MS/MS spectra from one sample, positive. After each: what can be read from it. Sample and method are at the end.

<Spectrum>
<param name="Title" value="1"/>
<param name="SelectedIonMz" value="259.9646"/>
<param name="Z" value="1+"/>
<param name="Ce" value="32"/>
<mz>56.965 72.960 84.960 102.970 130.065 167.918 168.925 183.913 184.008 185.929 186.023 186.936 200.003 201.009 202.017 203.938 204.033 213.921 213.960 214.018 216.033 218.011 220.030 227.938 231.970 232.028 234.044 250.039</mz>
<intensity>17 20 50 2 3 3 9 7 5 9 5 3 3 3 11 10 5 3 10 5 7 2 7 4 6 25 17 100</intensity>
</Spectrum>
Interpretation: Likely inorganic or metal-containing ion. Estimated probability 0.80. The spectrum may be mixed. RT = 7.9 min

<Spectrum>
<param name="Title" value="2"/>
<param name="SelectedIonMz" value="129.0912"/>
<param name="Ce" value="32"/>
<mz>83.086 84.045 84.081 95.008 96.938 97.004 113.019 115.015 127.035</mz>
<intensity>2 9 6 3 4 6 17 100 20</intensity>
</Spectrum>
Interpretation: Best ion formula, uncertain: C7H13O2+. Some main peaks are unassigned, so the spectrum may be mixed. The spectrum may be mixed. RT = 7.9 min

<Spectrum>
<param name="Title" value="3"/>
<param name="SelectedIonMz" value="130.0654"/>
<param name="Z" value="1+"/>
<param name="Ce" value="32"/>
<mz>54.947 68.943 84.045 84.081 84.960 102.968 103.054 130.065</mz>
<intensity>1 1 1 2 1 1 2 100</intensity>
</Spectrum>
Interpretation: Best ion formula, uncertain: C9H8N+. A better scan would help confirm this. RT = 7.9 min

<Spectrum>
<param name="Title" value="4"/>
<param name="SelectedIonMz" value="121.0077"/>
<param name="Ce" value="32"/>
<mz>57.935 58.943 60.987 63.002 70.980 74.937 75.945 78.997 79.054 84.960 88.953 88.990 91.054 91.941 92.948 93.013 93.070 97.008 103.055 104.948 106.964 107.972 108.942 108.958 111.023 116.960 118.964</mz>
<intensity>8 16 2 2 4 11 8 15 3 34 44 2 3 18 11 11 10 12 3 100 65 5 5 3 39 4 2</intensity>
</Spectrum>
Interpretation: Likely inorganic or metal-containing ion. Estimated probability 0.80. The spectrum may be mixed. RT = 7.8 min

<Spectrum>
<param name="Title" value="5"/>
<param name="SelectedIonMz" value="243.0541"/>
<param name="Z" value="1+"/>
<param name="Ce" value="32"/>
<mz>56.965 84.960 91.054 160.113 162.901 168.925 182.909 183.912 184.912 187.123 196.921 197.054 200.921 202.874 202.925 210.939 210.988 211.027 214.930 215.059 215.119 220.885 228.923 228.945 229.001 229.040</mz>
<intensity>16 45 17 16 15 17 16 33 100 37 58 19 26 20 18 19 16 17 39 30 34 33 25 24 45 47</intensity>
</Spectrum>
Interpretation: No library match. Formula: undetermined. Small ions: 91.054 C7H7+. Commonly read as 91.054 (benzyl or tropylium), though other structures fit. The spectrum may be mixed. RT = 7.8 min

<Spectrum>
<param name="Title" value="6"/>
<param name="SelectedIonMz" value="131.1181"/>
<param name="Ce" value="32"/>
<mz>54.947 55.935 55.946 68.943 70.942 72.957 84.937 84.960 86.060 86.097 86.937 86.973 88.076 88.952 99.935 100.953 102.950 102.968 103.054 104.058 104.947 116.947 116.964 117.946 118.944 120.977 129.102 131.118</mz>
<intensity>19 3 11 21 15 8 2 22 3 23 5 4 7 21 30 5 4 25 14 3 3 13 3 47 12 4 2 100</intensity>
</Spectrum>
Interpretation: Likely inorganic or metal-containing ion. Estimated probability 0.80. The spectrum may be mixed. RT = 7.9 min

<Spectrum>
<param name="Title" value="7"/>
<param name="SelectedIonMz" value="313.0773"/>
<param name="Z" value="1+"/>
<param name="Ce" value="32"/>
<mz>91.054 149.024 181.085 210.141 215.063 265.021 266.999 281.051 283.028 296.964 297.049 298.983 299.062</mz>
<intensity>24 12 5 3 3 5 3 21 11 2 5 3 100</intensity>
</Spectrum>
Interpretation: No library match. Formula: undetermined. Precursor loses CH4O to 281.051. Small ions: 91.054 C7H7+. Commonly read as 91.054 (benzyl or tropylium), though other structures fit. RT = 7.9 min

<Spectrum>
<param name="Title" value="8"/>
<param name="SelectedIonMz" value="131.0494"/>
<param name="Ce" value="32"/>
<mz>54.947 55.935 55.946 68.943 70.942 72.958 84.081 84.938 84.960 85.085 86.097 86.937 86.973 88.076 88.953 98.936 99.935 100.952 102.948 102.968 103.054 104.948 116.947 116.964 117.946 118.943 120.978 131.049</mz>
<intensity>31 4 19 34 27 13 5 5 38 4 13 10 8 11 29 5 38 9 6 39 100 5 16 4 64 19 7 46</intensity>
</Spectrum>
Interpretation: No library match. Formula: undetermined. Precursor loses CO to 103.054. Small ions: 103.054 C8H7+. The spectrum may be mixed. RT = 7.9 min

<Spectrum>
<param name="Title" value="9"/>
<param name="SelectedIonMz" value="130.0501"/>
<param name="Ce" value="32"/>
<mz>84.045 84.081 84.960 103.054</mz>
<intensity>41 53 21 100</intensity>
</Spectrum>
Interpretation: C5H8NO3+; most likely C5H7NO3 as [M+H]+. No structure assigned. The spectrum may be mixed. RT = 7.9 min

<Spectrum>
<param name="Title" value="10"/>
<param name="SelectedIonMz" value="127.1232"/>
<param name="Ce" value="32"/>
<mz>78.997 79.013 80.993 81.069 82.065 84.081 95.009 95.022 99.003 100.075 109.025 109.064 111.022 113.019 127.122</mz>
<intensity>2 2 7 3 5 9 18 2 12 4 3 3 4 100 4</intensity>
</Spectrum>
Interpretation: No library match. Formula: undetermined. Small ions: 84.081 C5H10N+, 82.065 C5H8N+. The spectrum may be mixed. RT = 7.9 min

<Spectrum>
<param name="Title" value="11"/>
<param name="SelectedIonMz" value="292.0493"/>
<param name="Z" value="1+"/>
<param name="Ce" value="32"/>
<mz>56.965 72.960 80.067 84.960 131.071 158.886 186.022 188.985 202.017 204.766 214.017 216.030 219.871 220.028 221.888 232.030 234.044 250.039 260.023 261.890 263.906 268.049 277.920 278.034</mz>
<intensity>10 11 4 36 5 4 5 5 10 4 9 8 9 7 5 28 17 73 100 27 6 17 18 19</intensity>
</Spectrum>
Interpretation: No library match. Formula: undetermined. Precursor loses CH4O to 260.023, C2H2O to 250.039. RT = 7.9 min

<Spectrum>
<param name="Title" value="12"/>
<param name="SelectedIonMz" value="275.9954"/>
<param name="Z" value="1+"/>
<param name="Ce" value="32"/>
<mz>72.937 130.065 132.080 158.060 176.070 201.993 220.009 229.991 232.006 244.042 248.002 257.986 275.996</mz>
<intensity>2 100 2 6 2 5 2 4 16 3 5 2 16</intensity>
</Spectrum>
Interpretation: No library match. Formula: undetermined. Precursor loses CO2 to 232.006. RT = 7.9 min

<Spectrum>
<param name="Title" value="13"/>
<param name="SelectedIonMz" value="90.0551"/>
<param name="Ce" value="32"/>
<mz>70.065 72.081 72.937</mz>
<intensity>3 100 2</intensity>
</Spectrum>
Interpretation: The ion is C3H8NO2+. Some main peaks are unassigned, so the spectrum may be mixed. The spectrum may be mixed. RT = 7.8 min

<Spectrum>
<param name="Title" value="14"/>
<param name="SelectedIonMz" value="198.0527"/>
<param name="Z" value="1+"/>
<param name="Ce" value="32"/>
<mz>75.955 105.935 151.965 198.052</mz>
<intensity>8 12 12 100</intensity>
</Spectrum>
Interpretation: The ion is C10H9NNaO2+. Another ion of the same compound would help confirm this. RT = 7.9 min

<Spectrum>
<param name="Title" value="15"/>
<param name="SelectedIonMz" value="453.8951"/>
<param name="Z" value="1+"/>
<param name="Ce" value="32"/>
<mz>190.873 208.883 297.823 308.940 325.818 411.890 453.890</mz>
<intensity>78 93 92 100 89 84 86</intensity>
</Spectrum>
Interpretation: Likely inorganic or metal-containing ion. Estimated probability 0.80. RT = 7.9 min

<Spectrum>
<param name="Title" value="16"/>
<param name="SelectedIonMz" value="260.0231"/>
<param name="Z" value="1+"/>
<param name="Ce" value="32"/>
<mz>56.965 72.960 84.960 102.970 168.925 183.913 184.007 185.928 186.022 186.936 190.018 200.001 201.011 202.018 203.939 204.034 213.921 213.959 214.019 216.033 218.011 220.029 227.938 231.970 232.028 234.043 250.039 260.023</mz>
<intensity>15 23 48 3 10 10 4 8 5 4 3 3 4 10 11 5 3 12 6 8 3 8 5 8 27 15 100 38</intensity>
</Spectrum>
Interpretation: Probably not a sample metabolite as such: calcium adduct ion, CaC11H10NO4+. Estimated probability 0.79. RT = 7.9 min

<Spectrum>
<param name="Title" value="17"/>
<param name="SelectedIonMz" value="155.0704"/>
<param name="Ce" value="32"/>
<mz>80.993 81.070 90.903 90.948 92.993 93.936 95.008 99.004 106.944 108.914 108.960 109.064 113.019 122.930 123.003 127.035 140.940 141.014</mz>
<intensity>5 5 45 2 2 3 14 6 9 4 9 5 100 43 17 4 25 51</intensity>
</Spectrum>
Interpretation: Best ion formula, uncertain: C8H11O3+. This spectrum alone may not be enough to confirm it. Some main peaks are unassigned, so the spectrum may be mixed. The spectrum may be mixed. RT = 7.9 min

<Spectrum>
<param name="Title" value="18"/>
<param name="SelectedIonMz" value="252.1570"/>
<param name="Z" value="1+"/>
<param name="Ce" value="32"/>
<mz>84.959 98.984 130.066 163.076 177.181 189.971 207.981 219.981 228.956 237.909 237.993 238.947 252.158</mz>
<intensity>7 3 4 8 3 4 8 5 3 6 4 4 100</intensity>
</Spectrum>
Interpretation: The ion is C12H23NNaO3+. Another ion of the same compound would help confirm this. RT = 7.9 min

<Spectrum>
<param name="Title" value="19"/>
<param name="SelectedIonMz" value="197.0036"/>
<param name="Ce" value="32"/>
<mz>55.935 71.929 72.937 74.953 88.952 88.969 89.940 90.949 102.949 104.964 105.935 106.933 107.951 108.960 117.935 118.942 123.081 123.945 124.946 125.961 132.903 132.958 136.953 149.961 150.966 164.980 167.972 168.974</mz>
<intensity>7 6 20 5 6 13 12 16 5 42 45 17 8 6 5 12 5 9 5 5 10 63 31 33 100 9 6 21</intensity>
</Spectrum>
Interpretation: Likely inorganic or metal-containing ion. Estimated probability 0.80. The spectrum may be mixed. RT = 7.9 min

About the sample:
Species: Homo sapiens
Acquired on: Thermo Q Exactive HF-X Orbitrap
Sample: run type: standard; material: NIST SRM 1950 blood plasma; chromatography: Reversed phase; Acquity UPLC HSS T3 C18 (100 x 2.1mm, 1.8um)
Project: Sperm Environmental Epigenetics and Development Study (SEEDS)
